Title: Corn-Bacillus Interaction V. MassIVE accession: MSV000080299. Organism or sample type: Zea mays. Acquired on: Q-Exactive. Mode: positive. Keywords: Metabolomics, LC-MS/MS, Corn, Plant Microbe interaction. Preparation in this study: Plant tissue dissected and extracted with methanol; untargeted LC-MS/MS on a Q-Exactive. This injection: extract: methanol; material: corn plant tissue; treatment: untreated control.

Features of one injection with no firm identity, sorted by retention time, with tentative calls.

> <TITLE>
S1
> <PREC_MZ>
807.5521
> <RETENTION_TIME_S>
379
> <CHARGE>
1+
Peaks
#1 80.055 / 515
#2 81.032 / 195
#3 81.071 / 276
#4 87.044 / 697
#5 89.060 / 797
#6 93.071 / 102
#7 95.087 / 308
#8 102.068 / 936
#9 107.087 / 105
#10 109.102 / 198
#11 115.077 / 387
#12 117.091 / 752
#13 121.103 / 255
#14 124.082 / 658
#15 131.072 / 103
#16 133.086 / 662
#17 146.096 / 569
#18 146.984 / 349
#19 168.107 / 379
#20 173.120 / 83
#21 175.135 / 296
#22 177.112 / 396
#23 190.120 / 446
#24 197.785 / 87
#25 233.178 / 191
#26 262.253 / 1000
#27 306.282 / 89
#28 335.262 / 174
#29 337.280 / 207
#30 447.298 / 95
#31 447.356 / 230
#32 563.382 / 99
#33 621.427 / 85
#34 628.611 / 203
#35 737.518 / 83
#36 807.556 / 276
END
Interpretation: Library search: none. Formula: undetermined. Low-mass fragments fit 117.091 C6H13O2+, 89.060 C4H9O2+, 87.044 C4H7O2+.

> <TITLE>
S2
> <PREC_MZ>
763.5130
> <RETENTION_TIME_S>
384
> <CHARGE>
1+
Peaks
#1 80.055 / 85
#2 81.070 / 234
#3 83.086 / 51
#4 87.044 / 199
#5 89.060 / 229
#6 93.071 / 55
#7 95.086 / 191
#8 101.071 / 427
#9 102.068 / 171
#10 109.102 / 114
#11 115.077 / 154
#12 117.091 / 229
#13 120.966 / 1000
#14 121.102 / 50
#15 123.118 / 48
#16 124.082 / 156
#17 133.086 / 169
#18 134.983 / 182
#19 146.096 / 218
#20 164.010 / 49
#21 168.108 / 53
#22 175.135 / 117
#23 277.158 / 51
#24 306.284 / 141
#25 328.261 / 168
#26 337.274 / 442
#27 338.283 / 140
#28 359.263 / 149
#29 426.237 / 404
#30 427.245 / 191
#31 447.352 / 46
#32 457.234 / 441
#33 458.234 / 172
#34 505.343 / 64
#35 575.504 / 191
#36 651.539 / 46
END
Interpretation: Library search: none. Formula: undetermined. Low-mass fragments fit 101.071 C4H9N2O+, 89.060 C4H9O2+, 81.070 C6H9+.

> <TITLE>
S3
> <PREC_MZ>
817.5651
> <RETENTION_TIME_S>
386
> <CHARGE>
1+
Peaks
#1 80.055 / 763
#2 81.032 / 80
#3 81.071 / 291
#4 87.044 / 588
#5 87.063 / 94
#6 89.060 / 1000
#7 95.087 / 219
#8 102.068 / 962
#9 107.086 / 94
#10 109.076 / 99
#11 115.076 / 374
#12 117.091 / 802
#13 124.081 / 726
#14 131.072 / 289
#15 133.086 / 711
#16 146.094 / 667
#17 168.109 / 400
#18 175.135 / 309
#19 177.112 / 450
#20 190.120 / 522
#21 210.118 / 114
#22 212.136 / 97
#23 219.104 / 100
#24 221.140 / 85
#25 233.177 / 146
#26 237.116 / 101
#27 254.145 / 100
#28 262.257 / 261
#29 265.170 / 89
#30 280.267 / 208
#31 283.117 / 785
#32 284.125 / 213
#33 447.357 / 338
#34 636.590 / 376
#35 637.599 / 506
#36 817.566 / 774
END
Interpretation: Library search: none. Formula: undetermined. Low-mass fragments fit 133.086 C6H13O3+, 117.091 C6H13O2+, 89.060 C4H9O2+.

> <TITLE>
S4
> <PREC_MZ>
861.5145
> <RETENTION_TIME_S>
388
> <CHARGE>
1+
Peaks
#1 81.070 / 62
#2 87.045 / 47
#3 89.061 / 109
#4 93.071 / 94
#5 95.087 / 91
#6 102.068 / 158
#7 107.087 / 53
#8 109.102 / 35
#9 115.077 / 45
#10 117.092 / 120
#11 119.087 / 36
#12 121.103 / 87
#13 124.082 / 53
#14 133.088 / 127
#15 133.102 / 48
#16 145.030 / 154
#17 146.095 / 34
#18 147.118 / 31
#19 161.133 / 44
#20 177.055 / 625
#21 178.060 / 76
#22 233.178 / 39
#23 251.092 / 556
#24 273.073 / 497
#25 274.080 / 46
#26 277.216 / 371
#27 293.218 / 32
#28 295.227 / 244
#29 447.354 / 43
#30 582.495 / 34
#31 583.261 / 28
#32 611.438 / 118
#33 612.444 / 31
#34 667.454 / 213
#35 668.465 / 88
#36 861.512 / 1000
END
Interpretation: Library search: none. Formula: undetermined. Low-mass fragments fit 161.133 C12H17+, 87.045 C4H7O2+, 81.070 C6H9+.

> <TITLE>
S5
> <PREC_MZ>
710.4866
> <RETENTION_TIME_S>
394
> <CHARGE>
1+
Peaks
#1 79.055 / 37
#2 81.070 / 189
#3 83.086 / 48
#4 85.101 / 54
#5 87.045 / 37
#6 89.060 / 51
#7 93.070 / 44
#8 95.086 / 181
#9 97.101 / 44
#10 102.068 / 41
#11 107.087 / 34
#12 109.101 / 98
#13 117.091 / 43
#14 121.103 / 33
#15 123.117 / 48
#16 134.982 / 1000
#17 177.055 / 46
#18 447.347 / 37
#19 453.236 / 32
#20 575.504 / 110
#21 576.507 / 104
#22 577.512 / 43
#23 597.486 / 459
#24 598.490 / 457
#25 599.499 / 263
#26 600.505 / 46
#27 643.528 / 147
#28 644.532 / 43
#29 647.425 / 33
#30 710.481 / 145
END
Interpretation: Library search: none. Formula: undetermined. Low-mass fragments fit 109.101 C8H13+, 95.086 C7H11+, 81.070 C6H9+.

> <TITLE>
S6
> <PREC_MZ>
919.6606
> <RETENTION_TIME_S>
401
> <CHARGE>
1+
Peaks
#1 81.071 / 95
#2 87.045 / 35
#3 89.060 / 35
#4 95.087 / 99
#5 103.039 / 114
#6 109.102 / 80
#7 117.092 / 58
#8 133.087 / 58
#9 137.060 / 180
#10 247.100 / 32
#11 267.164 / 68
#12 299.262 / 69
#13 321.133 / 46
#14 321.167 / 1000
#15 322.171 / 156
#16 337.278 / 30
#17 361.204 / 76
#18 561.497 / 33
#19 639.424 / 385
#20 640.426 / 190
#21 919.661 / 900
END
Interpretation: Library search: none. Formula: undetermined. Low-mass fragments fit 117.092 C6H13O2+, 103.039 C4H7O3+, 81.071 C6H9+.

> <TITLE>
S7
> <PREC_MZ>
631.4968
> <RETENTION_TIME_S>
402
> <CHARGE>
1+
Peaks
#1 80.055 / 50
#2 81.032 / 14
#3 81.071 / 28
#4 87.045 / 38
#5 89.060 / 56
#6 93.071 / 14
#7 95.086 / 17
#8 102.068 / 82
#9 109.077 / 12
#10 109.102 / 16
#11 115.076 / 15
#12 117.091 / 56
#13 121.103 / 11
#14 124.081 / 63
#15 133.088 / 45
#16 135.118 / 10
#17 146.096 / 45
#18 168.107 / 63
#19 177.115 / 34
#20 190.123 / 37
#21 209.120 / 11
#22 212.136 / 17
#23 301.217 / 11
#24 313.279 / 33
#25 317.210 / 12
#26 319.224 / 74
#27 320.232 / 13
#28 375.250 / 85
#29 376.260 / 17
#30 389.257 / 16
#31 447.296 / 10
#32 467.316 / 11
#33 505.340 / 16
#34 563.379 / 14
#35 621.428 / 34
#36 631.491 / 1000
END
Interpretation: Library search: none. Formula: undetermined. Low-mass fragments fit 146.096 C10H12N+, 117.091 C6H13O2+, 89.060 C4H9O2+.

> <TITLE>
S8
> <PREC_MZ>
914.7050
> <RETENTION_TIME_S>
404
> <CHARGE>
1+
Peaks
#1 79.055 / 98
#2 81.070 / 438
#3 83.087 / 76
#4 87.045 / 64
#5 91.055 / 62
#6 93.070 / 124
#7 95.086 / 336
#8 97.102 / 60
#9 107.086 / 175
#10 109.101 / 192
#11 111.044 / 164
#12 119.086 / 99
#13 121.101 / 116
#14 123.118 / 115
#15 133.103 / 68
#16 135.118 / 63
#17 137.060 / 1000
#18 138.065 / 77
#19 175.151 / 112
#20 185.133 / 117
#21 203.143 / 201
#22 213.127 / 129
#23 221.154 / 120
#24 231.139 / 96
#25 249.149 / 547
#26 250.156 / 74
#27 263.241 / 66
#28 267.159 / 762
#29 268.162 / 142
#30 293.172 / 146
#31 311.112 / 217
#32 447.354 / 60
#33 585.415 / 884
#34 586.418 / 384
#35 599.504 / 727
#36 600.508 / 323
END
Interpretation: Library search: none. Formula: undetermined. Low-mass fragments fit 109.101 C8H13+, 95.086 C7H11+, 81.070 C6H9+.

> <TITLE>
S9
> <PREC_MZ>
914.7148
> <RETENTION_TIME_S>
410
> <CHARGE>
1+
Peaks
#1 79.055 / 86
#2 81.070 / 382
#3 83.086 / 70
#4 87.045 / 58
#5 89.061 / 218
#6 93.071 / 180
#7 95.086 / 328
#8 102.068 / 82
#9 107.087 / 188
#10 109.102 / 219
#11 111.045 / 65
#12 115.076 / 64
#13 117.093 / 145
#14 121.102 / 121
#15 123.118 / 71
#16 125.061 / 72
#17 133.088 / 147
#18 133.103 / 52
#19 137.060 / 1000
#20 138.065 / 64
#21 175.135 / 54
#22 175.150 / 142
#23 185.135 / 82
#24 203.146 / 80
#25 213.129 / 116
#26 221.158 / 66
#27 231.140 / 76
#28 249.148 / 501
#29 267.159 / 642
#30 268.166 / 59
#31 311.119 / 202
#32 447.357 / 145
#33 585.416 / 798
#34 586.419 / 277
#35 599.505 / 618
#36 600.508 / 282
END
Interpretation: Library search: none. Formula: undetermined. Low-mass fragments fit 95.086 C7H11+, 89.061 C4H9O2+, 81.070 C6H9+.
